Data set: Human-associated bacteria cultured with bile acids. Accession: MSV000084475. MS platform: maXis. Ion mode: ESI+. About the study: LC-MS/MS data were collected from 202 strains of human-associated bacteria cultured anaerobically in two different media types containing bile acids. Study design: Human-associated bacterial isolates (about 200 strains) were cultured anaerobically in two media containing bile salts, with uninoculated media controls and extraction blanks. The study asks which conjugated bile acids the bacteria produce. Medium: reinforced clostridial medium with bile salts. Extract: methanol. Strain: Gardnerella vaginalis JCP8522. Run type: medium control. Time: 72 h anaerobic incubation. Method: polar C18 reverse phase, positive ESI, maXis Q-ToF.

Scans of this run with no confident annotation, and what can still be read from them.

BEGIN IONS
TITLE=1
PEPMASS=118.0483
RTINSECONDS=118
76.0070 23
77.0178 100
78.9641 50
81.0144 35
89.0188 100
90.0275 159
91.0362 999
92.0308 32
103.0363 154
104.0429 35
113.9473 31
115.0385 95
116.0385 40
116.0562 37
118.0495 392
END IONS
Neutral losses: HCN to 91.0362. No formula scored well. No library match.

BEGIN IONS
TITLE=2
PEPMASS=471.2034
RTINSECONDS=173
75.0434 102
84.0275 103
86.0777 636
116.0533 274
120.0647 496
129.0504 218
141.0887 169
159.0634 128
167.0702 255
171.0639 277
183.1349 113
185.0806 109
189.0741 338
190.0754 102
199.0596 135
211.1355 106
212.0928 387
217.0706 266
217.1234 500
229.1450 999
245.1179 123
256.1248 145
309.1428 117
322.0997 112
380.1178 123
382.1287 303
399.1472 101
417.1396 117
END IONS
Small ions: 120.0647 C4H10NO3+, 75.0434 C3H7O2+. No formula scored well. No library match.

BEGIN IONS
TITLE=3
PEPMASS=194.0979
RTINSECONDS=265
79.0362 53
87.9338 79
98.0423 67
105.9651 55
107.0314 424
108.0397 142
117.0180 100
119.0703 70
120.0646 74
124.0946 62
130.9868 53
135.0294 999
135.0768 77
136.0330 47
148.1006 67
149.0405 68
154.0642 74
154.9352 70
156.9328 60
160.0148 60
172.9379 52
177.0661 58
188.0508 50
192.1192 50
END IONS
Small ions: 119.0703 C5H11O3+. No formula scored well. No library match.

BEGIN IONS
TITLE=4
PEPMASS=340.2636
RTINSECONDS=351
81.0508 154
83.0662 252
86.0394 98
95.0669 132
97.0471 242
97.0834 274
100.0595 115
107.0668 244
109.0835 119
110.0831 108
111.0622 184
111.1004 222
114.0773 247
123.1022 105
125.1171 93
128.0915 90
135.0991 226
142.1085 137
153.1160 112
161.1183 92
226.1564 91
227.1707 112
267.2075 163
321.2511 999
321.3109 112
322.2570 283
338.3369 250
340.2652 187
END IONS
No formula scored well. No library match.
